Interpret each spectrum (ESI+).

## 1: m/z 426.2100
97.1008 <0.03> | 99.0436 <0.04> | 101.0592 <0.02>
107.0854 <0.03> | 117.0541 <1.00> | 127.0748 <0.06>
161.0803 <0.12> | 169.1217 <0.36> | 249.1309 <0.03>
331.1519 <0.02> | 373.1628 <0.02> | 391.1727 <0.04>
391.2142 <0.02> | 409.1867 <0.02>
C21H32NO8+; most likely C21H28O8 as [M+NH4]+. No structure assigned. Eluted at 412 s.
Annotated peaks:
- m/z 99.0436 C5H7O2+
- m/z 117.0541 C5H9O3+
- m/z 127.0748 C7H11O2+
- m/z 161.0803 C7H13O4+
- m/z 169.1217 C10H17O2+
- m/z 391.1727 C21H27O7+ (loss of H2O + NH3)

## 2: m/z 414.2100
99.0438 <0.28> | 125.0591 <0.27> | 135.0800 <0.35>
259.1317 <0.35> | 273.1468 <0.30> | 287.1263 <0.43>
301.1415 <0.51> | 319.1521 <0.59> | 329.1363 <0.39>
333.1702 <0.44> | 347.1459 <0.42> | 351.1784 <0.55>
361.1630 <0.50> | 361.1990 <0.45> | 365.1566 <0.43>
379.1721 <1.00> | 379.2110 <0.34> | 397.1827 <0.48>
C20H32NO8+; most likely C20H28O8 as [M+NH4]+. No structure assigned. This scan alone may not settle the call. Eluted at 418 s.
Annotated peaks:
- m/z 99.0438 C5H7O2+
- m/z 125.0591 C7H9O2+
- m/z 135.0800 C9H11O+
- m/z 273.1468 C17H21O3+
- m/z 287.1263 C17H19O4+
- m/z 301.1415 C18H21O4+
- m/z 319.1521 C18H23O5+ (loss of C2H9NO3)
- m/z 329.1363 C19H21O5+ (loss of CH11NO3)
- m/z 351.1784 C19H27O6+ (loss of CH5NO2)
- m/z 361.1630 C20H25O6+ (loss of 2 H2O + NH3)
- m/z 365.1566 C19H25O7+ (loss of CH7NO)
- m/z 397.1827 C20H29O8+ (loss of NH3)

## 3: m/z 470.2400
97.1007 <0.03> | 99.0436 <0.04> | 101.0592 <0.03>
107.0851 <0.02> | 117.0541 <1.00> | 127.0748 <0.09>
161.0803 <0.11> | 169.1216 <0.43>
By mass alone: 169.1216 C10H17O2+, 161.0803 C7H13O4+, 127.0748 C7H11O2+, 117.0541 C5H9O3+. Tentative formulas, best first: C20H40NO9S+ 0.28. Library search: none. Eluted at 417 s.

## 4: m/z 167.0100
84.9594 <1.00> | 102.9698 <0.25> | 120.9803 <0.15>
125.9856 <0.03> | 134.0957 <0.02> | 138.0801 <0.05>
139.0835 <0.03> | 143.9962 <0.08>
Reads as calcium adduct ion (CaC3H8N2O2Na+). Eluted at 410 s.

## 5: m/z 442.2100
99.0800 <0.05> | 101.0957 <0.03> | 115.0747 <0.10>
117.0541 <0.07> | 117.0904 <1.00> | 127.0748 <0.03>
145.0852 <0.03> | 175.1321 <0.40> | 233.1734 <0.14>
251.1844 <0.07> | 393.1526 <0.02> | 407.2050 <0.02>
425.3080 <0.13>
By mass alone: 117.0904 C6H13O2+, 117.0541 C5H9O3+, 115.0747 C6H11O2+. Formula: undetermined. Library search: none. Eluted at 420 s.

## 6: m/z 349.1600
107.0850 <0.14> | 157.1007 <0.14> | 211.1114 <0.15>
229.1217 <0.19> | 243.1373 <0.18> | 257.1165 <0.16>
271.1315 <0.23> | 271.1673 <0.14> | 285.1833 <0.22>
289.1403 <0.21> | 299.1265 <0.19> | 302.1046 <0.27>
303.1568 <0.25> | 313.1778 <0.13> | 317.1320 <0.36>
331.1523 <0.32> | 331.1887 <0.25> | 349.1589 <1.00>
Reads as calcium adduct ion (CaC14H31NO4S+). Eluted at 413 s.

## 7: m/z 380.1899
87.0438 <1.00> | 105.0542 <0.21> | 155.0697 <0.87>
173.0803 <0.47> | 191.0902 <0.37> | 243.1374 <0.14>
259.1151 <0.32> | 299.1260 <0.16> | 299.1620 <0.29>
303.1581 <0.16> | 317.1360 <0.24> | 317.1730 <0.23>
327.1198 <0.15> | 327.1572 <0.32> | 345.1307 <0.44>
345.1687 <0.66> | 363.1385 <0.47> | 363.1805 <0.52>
[M+NH4]+ of C16H26O9; a weak lead is CC(O)CC(=O)OC(C)CC(=O)OC(C)CC(=O)OC(C)CC(=O)O or something close to it. Much of the strong signal is not assigned to this ion. Eluted at 371 s.

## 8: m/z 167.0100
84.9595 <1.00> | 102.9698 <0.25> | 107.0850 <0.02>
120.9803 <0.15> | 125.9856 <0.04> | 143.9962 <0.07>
Reads as calcium adduct ion (CaC3H8N2O2Na+). Eluted at 373 s.

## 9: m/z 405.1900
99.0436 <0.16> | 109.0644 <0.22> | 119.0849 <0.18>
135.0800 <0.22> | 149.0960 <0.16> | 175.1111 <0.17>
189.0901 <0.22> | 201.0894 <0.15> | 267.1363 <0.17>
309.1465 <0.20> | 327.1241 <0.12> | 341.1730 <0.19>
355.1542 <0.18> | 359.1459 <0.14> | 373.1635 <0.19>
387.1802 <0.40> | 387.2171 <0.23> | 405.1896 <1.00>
Best ion formula, uncertain: C22H29O7+. This scan alone may not settle the call. Eluted at 390 s.
Annotated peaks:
- m/z 99.0436 C5H7O2+
- m/z 109.0644 C7H9O+
- m/z 119.0849 C9H11+
- m/z 135.0800 C9H11O+
- m/z 149.0960 C10H13O+
- m/z 175.1111 C12H15O+
- m/z 189.0901 C12H13O2+
- m/z 201.0894 C13H13O2+
- m/z 267.1363 C18H19O2+
- m/z 309.1465 C20H21O3+ (loss of C2H8O4)
- m/z 341.1730 C21H25O4+ (loss of CH2O2 + H2O)
- m/z 373.1635 C21H25O6+ (loss of CH4O)
- m/z 405.1896 C22H29O7+ precursor

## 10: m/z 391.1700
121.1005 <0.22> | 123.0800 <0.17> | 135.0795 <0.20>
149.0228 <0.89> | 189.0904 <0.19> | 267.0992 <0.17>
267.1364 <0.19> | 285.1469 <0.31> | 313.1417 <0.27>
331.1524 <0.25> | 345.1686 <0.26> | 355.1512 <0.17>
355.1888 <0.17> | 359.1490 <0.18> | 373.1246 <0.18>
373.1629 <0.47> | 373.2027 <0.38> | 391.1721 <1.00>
By mass alone: 135.0795 C9H11O+, 123.0800 C8H11O+, 121.1005 C9H13+. Formula: undetermined. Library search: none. Eluted at 391 s.

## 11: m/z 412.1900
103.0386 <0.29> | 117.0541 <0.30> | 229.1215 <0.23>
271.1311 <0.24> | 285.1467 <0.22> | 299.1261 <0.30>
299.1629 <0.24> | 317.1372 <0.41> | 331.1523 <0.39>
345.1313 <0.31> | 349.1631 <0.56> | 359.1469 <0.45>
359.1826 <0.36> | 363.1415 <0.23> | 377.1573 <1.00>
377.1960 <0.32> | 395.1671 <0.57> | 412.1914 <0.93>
Likely metal adduct ion. Eluted at 377 s.

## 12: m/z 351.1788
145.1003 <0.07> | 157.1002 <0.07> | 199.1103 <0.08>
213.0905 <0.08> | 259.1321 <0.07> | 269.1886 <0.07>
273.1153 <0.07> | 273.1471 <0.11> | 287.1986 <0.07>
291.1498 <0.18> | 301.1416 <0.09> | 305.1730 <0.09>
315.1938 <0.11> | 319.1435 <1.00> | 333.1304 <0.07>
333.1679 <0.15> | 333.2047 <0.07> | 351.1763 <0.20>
Best ion formula, uncertain: C19H27O6+. Much of the strong signal is not assigned to this ion. Eluted at 400 s.

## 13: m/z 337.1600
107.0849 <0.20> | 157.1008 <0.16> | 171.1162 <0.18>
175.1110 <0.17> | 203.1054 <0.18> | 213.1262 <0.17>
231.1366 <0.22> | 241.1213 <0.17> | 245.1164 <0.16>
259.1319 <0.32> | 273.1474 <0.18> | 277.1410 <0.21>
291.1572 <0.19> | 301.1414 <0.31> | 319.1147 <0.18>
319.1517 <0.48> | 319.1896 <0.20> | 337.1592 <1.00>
Best ion formula, uncertain: C16H26NaO6+. This spectrum alone may not be enough to confirm it. Eluted at 374 s.
Annotated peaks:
- m/z 107.0849 C8H11+
- m/z 157.1008 C12H13+
- m/z 171.1162 C13H15+
- m/z 175.1110 C12H15O+
- m/z 203.1054 C13H15O2+
- m/z 213.1262 C15H17O+
- m/z 231.1366 C15H19O2+
- m/z 241.1213 C16H17O2+ (loss of H9NaO4)
- m/z 245.1164 C15H17O3+ (loss of CH9NaO3)
- m/z 259.1319 C16H19O3+ (loss of H7NaO3)
- m/z 337.1592 C16H26NaO6+ precursor

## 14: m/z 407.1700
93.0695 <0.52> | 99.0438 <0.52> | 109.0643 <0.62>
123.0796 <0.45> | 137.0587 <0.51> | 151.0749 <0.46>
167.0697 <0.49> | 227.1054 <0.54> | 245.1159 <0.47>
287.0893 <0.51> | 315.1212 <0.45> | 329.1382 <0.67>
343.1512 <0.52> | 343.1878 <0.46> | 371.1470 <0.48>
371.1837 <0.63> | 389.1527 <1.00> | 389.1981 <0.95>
By mass alone: 167.0697 C9H11O3+, 151.0749 C9H11O2+, 123.0796 C8H11O+, 109.0643 C7H9O+, 99.0438 C5H7O2+, 93.0695 C7H9+. Formula: undetermined. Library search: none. Eluted at 364 s.

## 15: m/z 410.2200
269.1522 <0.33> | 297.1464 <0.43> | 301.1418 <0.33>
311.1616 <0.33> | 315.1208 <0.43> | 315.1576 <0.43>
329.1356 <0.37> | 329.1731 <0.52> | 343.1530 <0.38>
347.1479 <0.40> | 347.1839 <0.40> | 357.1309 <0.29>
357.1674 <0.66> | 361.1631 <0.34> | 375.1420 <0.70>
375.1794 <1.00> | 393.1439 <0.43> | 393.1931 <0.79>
Precursor loses NH3 to 393.1931. Formula: undetermined. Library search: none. Eluted at 385 s.

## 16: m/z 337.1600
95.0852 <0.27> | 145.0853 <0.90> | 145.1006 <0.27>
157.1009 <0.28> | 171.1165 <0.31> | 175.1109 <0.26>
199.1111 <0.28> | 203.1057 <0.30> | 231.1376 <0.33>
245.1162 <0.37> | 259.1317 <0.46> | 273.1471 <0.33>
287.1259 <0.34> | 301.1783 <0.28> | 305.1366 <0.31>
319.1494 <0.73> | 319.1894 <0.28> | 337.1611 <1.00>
Precursor loses H2O to 319.1494. By mass alone: 171.1165 C13H15+, 157.1009 C12H13+, 145.1006 C11H13+, 145.0853 C7H13O3+, 95.0852 C7H11+. Tentative formulas, best first: C16H26NaO6+ 0.10. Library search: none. Eluted at 403 s.

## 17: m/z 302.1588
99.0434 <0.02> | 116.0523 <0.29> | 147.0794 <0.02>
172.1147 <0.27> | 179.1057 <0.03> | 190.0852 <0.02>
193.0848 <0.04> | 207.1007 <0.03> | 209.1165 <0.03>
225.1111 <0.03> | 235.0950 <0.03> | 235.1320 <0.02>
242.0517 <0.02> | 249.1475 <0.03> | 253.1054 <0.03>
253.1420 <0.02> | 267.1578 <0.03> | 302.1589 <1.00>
The ion is C14H24NO6+. This scan alone may not settle the call. Eluted at 410 s.

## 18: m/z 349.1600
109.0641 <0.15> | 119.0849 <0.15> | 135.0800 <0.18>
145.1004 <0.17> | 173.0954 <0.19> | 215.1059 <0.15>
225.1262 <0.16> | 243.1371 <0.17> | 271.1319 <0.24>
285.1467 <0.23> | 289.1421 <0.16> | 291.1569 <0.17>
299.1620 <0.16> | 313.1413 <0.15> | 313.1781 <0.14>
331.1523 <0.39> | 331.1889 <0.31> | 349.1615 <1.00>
Reads as calcium adduct ion (CaC14H31NO4S+). Eluted at 365 s.

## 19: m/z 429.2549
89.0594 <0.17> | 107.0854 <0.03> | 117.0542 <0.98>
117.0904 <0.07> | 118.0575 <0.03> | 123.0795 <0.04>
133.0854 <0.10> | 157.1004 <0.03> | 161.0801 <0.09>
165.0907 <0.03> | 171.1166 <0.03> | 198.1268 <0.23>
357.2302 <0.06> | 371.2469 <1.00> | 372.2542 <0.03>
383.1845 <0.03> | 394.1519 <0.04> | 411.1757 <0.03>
By mass alone: 161.0801 C7H13O4+, 133.0854 C6H13O3+, 117.0904 C6H13O2+, 117.0542 C5H9O3+, 89.0594 C4H9O2+. Formula: undetermined. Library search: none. Eluted at 381 s.

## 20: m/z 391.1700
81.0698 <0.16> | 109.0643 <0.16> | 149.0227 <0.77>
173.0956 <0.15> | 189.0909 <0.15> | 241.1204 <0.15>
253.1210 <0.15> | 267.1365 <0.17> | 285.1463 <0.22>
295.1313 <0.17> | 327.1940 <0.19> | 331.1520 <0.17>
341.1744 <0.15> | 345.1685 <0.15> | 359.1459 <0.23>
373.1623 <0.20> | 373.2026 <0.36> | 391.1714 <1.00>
By mass alone: 109.0643 C7H9O+, 81.0698 C6H9+. Formula: undetermined. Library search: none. Eluted at 415 s.

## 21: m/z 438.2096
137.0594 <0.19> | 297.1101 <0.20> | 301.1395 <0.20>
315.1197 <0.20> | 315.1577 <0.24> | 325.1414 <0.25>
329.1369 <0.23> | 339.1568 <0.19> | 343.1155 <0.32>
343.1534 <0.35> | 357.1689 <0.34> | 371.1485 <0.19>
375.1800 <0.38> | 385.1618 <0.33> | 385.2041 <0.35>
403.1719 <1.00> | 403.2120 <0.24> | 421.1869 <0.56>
C22H32NO8+; most likely C22H28O8 as [M+NH4]+. No structure assigned. Eluted at 385 s.
Annotated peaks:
- m/z 137.0594 C8H9O2+
- m/z 315.1577 C19H23O4+
- m/z 325.1414 C20H21O4+
- m/z 329.1369 C19H21O5+
- m/z 339.1568 C21H23O4+ (loss of CH9NO4)
- m/z 343.1155 C19H19O6+ (loss of C3H13NO2)
- m/z 343.1534 C20H23O5+ (loss of C2H9NO3)
- m/z 357.1689 C21H25O5+ (loss of CH7NO3)
- m/z 371.1485 C21H23O6+ (loss of CH9NO2)
- m/z 375.1800 C21H27O6+ (loss of CH5NO2)
- m/z 385.1618 C22H25O6+ (loss of 2 H2O + NH3)

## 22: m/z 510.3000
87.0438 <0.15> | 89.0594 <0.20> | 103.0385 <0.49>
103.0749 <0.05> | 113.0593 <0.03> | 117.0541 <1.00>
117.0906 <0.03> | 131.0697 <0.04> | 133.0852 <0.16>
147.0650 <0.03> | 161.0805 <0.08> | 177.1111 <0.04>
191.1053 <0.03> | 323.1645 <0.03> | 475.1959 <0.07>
By mass alone: 161.0805 C7H13O4+, 133.0852 C6H13O3+, 117.0541 C5H9O3+, 103.0749 C5H11O2+, 103.0385 C4H7O3+, 89.0594 C4H9O2+, 87.0438 C4H7O2+. Formula: undetermined. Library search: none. Eluted at 366 s.

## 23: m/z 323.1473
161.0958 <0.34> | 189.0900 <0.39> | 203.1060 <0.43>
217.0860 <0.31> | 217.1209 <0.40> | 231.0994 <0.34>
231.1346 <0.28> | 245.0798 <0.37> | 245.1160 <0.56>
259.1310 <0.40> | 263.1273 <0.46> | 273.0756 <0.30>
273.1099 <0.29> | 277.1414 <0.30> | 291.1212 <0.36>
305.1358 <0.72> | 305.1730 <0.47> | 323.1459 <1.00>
C17H23O6+; most likely C17H22O6 as [M+H]+. No structure assigned. Eluted at 363 s.
Annotated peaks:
- m/z 161.0958 C11H13O+
- m/z 189.0900 C12H13O2+
- m/z 203.1060 C13H15O2+
- m/z 217.0860 C13H13O3+
- m/z 217.1209 C14H17O2+
- m/z 245.0798 C14H13O4+ (loss of C3H10O2)
- m/z 245.1160 C15H17O3+ (loss of C2H6O3)
- m/z 259.1310 C16H19O3+ (loss of CH2O2 + H2O)
- m/z 263.1273 C15H19O4+ (loss of C2H4O2)
- m/z 277.1414 C16H21O4+ (loss of CH2O2)
- m/z 291.1212 C16H19O5+ (loss of CH4O)
- m/z 323.1459 C17H23O6+ precursor

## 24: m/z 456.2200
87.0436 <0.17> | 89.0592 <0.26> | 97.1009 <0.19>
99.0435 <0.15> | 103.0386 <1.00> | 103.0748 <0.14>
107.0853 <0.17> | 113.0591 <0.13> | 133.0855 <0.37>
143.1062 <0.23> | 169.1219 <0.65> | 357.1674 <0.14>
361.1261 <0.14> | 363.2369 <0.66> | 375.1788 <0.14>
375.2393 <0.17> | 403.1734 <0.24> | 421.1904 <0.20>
C22H34NO9+; most likely C22H30O9 as [M+NH4]+. No structure assigned. This scan alone may not settle the call. Eluted at 370 s.
Annotated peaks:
- m/z 87.0436 C4H7O2+
- m/z 89.0592 C4H9O2+
- m/z 97.1009 C7H13+
- m/z 99.0435 C5H7O2+
- m/z 103.0386 C4H7O3+
- m/z 103.0748 C5H11O2+
- m/z 107.0853 C8H11+
- m/z 113.0591 C6H9O2+
- m/z 133.0855 C6H13O3+
- m/z 143.1062 C8H15O2+
- m/z 169.1219 C10H17O2+
- m/z 357.1674 C21H25O5+ (loss of CH9NO4)
- m/z 361.1261 C19H21O7+ (loss of C3H13NO2)
- m/z 375.1788 C21H27O6+ (loss of CH7NO3)
- m/z 403.1734 C22H27O7+ (loss of 2 H2O + NH3)

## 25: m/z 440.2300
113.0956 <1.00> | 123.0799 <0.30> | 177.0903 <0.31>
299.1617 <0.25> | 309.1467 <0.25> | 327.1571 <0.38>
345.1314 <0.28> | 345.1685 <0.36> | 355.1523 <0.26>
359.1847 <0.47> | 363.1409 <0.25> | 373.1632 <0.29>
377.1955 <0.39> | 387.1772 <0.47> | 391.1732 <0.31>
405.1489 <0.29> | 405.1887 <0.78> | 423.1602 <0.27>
By mass alone: 123.0799 C8H11O+, 113.0956 C7H13O+. Formula: undetermined. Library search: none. Eluted at 415 s.

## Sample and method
Source given for the study: environmental samples
Mass spectrometer: Q Exactive
Extract: solid phase extraction (PPL), methanol
Material: soil dissolved organic matter
Method: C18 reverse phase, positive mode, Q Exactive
Project: Soil DOM
